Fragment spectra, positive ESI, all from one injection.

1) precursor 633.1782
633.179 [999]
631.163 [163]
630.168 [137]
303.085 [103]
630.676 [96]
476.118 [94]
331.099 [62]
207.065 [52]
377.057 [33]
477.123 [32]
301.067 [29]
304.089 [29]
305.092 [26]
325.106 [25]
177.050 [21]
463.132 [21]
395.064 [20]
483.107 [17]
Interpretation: The ion is C28H34NaO15+. Eluted at 2.9 min.

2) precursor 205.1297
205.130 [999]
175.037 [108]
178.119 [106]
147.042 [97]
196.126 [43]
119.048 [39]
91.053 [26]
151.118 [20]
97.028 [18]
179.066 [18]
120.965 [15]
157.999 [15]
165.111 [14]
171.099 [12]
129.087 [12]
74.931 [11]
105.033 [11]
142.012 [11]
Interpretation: Best ion formula, uncertain: C10H18N2NaO+. Eluted at 2.9 min.

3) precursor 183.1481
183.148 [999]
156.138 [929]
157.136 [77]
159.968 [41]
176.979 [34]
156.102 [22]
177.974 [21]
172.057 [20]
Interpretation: Ion C10H19N2O+, likely [M+H]+ of C10H18N2O; structure open. This scan alone may not settle the call. Confidence 0.90. Eluted at 3.0 min.
Peak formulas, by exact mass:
  156.138 C9H18NO+ (loss of HCN)
  183.148 precursor

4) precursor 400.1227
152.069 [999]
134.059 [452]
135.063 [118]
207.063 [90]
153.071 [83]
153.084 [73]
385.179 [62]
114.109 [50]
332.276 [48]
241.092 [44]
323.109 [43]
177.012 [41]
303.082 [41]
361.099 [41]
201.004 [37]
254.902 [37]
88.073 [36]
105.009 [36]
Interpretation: Ion C17H22NO10+, likely [M+H]+ of C17H21NO10; structure open. This scan alone may not settle the call. Confidence 0.91. Eluted at 3.0 min.
Possible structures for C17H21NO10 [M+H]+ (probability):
  CNc1ccccc1C(=O)OC1OC(COC(=O)CC(=O)O)C(O)C(O)C1O (in silico) (0.12)
  other (0.88)
Peak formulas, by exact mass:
  134.059 C8H8NO+
  152.069 C8H10NO2+
  207.063 C11H11O4+
  303.082 C16H15O6+ (loss of CH7NO4)
  323.109 C16H19O7+ (loss of CH3NO3)

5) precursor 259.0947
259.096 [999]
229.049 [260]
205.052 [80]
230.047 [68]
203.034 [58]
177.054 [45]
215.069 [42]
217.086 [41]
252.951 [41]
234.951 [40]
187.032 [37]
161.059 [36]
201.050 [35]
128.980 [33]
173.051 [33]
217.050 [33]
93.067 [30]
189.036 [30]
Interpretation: Best ion formula, uncertain: C15H15O4+. Eluted at 3.0 min.

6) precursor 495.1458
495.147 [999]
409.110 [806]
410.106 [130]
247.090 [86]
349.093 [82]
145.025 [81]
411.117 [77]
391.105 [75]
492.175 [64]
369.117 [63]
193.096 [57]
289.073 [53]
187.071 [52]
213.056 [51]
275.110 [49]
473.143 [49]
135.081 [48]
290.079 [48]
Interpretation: Ion C21H28NaO12+, likely [M+Na]+ of C21H28O12; structure open. This scan alone may not settle the call. Confidence 0.88. Eluted at 3.0 min.
Possible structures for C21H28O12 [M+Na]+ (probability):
  COc1cc(C=CC(=O)OCC2OC(OC(C)(C)C(=O)O)C(O)C(O)C2O)cc(OC)c1O (0.40)
  other (0.60)
Peak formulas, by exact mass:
  135.081 C9H11O+
  145.025 C7H6NaO2+
  187.071 C10H12NaO2+
  247.090 C12H16NaO4+
  289.073 C8H17O11+
  369.117 C17H21O9+
  495.147 precursor

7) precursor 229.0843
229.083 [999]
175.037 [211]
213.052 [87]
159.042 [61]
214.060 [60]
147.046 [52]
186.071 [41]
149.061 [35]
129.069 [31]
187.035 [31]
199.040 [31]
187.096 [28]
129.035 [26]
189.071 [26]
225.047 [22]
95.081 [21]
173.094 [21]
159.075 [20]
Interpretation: Ion C14H13O3+, likely [M+H]+ of C14H12O3; structure open. This scan alone may not settle the call. Confidence 0.90. Eluted at 3.0 min.
Possible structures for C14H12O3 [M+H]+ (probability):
  Seselin, CC1(C)C=Cc2c(ccc3ccc(=O)oc23)O1 (0.17)
  Xanthyletin, CC1(C)C=Cc2cc3ccc(=O)oc3cc2O1 (0.10)
  other (0.73)
Peak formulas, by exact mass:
  129.069 C10H9+
  159.042 C10H7O2+ (loss of C4H6O)
  173.094 C12H13O+ (loss of C2O2)
  175.037 C10H7O3+ (loss of C4H6)
  213.052 C13H9O3+ (loss of CH4)
  229.083 precursor

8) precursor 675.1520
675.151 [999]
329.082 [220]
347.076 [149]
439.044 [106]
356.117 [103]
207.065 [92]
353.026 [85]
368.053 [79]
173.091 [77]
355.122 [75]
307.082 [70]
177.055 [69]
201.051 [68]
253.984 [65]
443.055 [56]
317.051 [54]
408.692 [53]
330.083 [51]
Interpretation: Best ion formula, uncertain: C29H32NaO17+. Confidence 0.83. Eluted at 3.0 min.
Peak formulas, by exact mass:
  173.091 C10H14NaO+
  207.065 C11H11O4+
  307.082 C8H19O12+
  355.122 C13H23O11+
  675.151 precursor

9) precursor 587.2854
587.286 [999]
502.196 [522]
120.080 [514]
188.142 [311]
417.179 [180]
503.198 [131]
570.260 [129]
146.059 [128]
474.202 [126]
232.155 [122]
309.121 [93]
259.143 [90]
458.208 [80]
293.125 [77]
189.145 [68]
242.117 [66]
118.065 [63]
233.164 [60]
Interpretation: Ion C33H39N4O6+, likely [M+H]+ of C33H38N4O6; structure open. Class: Carboxylic acids and derivatives. Confidence 0.87. Eluted at 3.0 min.
Peak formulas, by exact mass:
  118.065 C8H8N+
  120.080 C8H10N+
  146.059 C9H8NO+
  188.142 C13H18N+
  233.164 C14H21N2O+
  242.117 C15H16NO2+
  259.143 C15H19N2O2+
  309.121 C18H17N2O3+
  570.260 C33H36N3O6+ (loss of NH3)
  587.286 precursor

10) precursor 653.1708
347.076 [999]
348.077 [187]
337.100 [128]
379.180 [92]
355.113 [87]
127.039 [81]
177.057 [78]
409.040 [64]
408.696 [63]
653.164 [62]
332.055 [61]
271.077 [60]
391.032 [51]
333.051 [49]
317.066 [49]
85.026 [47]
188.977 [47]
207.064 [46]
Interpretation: Ion C29H33O17+, likely [M+H]+ of C29H32O17; structure open. Confidence 0.84. Eluted at 3.0 min.
Possible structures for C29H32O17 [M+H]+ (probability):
  COc1cc(-c2oc3cc(O)cc(O)c3c(=O)c2OC2OC(COC(=O)CC(C)(O)CC(=O)O)C(O)C(O)C2O)cc(OC)c1O (in silico) (0.13)
  COc1cc(-c2oc3c(OC)c(O)cc(O)c3c(=O)c2OC2OC(COC(=O)CC(C)(O)CC(=O)O)C(O)C(O)C2O)ccc1O (0.11)
  COc1cc(-c2oc3cc(O)c(OC)c(O)c3c(=O)c2OC2OC(COC(=O)CC(C)(O)CC(=O)O)C(O)C(O)C2O)ccc1O (in silico) (0.03)
  other (0.73)
Peak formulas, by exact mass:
  85.026 C4H5O2+
  127.039 C6H7O3+
  207.064 C11H11O4+
  271.077 C12H15O7+
  355.113 C20H19O6+
  391.032 C10H15O16+
  653.164 precursor

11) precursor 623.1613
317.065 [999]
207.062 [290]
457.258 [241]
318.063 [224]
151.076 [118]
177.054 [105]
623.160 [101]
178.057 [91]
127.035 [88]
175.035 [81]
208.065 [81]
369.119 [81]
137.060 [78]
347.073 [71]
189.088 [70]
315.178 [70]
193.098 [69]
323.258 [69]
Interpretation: Best ion formula, uncertain: C28H31O16+. Class: Flavonoids. Confidence 0.83. Eluted at 3.1 min.
Peak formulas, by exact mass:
  137.060 C8H9O2+
  151.076 C9H11O2+
  177.054 C10H9O3+
  189.088 C12H13O2+
  193.098 C15H13+
  207.062 C11H11O4+
  317.065 C16H13O7+
  347.073 C17H15O8+
  623.160 precursor

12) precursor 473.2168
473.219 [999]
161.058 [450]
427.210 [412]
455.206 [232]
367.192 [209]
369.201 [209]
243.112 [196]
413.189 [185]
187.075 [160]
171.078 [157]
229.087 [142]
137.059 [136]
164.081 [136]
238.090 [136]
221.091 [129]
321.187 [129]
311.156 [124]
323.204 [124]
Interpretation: Losses from the precursor: CH2O2 to 427.210, C2H4O2 to 413.189. No confident formula. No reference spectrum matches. Eluted at 3.1 min.

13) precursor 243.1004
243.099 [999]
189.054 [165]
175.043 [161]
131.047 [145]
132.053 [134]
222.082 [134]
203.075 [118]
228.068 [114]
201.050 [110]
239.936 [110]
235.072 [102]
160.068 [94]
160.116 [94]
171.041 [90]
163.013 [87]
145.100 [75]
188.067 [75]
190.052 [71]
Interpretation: The ion is C15H15O3+. This scan alone may not settle the call. Eluted at 3.1 min.

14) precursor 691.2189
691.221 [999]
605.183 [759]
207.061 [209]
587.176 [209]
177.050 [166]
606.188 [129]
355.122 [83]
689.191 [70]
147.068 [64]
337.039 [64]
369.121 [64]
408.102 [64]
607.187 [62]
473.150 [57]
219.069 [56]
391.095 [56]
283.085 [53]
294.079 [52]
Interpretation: Best ion formula, uncertain: C31H40NaO16+. This scan alone may not settle the call. Confidence 0.87. Eluted at 3.1 min.
Peak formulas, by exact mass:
  177.050 C8H10NaO3+
  207.061 C9H12NaO4+
  337.039 C11H13O12+
  355.122 C13H23O11+
  391.095 C17H20NaO9+
  473.150 C17H29O15+
  587.176 C29H31O13+
  691.221 precursor

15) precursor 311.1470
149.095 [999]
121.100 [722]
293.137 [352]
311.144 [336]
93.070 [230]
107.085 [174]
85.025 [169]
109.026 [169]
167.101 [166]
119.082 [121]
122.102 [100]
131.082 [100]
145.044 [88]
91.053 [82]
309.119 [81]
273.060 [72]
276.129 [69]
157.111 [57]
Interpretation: The ion is C16H23O6+. This scan alone may not settle the call. Confidence 0.95. Eluted at 3.2 min.
Peak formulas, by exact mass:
  91.053 C7H7+
  93.070 C7H9+
  107.085 C8H11+
  121.100 C9H13+
  149.095 C10H13O+
  293.137 C16H21O5+ (loss of H2O)
  311.144 precursor

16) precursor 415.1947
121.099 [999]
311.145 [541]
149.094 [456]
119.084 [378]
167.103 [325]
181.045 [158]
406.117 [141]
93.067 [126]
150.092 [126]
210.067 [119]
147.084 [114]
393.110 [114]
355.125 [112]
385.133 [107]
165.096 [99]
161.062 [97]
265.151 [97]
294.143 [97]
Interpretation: The ion is C20H31O9+. This scan alone may not settle the call. Confidence 0.97. Eluted at 3.2 min.
Peak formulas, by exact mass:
  119.084 C9H11+
  121.099 C9H13+
  149.094 C10H13O+
  311.145 C16H23O6+

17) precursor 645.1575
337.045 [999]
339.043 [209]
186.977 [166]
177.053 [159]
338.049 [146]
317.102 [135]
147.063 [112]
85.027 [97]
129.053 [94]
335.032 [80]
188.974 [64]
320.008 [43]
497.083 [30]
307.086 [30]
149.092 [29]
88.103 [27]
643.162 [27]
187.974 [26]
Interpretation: Ion C28H34ClO15+, likely [M+H]+ of C28H33ClO15; structure open. Confidence 0.82. Eluted at 3.2 min.
Peak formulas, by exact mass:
  85.027 C4H5O2+
  129.053 C6H9O3+
  147.063 C6H11O4+
  177.053 C10H9O3+
  186.977 C7H4ClO4+
  317.102 C17H17O6+

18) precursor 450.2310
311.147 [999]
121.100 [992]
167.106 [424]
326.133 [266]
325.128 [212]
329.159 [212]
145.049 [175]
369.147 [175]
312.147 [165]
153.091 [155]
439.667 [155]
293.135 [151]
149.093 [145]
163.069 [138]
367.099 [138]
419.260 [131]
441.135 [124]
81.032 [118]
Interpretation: The ion is C20H36NO10+. This scan alone may not settle the call. Much of the strong signal is not assigned to this ion. Eluted at 3.2 min.

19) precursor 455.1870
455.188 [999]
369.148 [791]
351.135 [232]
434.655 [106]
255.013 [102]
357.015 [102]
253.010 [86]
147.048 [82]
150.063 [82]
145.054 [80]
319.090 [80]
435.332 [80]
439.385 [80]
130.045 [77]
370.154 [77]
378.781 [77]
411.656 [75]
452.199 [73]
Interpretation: Ion C20H32NaO10+, likely [M+Na]+ of C20H32O10; structure open. This scan alone may not settle the call. Confidence 0.75. Eluted at 3.2 min.
Peak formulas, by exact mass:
  351.135 C16H24NaO7+
  455.188 precursor

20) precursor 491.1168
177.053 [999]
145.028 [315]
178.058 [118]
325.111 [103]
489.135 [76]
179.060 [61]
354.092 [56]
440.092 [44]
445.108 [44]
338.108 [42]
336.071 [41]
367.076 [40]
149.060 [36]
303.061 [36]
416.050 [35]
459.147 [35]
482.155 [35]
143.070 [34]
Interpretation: The ion is C23H23O12+. This scan alone may not settle the call. Confidence 0.93. Eluted at 3.2 min.
Peak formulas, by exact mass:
  145.028 C9H5O2+
  177.053 C10H9O3+
  445.108 C22H21O10+ (loss of CH2O2)

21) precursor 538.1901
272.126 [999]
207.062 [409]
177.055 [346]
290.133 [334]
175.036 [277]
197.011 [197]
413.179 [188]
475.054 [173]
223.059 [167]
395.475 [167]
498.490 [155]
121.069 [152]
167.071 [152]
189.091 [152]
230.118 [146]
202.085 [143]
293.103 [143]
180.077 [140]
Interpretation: Best ion formula, uncertain: C25H32NO12+. This scan alone may not settle the call. Confidence 0.74. Eluted at 3.3 min.
Peak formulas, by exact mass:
  202.085 C12H12NO2+
  207.062 C11H11O4+
  223.059 C11H11O5+
  272.126 C16H18NO3+
  413.179 C20H29O9+

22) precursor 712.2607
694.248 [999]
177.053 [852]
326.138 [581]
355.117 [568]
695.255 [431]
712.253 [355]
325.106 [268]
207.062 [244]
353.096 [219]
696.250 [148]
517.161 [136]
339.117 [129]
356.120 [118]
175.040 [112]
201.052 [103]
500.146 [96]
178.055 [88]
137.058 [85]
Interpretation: Ion C36H42NO14+, likely [M+H]+ of C36H41NO14; structure open. Class: Cinnamic acids and derivatives. Confidence 0.87. Eluted at 3.3 min.
Peak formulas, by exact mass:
  137.058 C8H9O2+
  177.053 C10H9O3+
  201.052 C12H9O3+
  207.062 C11H11O4+
  325.106 C19H17O5+
  326.138 C19H20NO4+
  339.117 C27H15+
  517.161 C33H25O6+
  694.248 C36H40NO13+ (loss of H2O)
  712.253 precursor

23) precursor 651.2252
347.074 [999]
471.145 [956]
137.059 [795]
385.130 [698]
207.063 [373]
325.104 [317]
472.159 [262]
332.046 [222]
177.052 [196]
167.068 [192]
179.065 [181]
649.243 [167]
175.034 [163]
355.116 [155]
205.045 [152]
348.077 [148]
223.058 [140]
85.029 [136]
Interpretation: Best ion formula, uncertain: C31H39O15+. Confidence 0.60. Eluted at 3.3 min.
Possible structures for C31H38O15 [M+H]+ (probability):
  COc1cc(C2Oc3c(OC)cc(C=CC(=O)OCC4OC(OC(C)(C)C(=O)O)C(O)C(O)C4O)cc3C2CO)cc(OC)c1O (in silico) (0.10)
  other (0.90)
Peak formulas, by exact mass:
  85.029 C4H5O2+
  137.059 C8H9O2+
  167.068 C9H11O3+
  177.052 C10H9O3+
  207.063 C11H11O4+
  223.058 C11H11O5+
  325.104 C19H17O5+
  347.074 C17H15O8+
  355.116 C20H19O6+
  385.130 C14H25O12+
  471.145 C21H27O12+

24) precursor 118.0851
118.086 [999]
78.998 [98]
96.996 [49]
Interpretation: Best ion formula, uncertain: C5H12NO2+. Eluted at 3.3 min.

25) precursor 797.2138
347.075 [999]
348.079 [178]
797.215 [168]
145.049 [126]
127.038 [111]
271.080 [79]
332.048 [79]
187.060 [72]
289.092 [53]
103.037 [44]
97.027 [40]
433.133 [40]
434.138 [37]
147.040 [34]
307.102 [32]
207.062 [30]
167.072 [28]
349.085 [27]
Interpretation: Ion C35H41O21+, likely [M+H]+ of C35H40O21; structure open. Confidence 0.88. Eluted at 3.4 min.
Peak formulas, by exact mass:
  103.037 C4H7O3+
  127.038 C6H7O3+
  145.049 C6H9O4+
  271.080 C12H15O7+
  289.092 C12H17O8+
  347.075 C17H15O8+
  797.215 precursor

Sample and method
Organism: Citrus sinensis
Acquired on: maXis 4G
Preparation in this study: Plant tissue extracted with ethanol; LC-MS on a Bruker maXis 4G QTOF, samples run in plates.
This injection: material: Roots; strain: Temple; genotype: rootstock: Cleopatra Mandarin; hlb disease rating: 3
Title: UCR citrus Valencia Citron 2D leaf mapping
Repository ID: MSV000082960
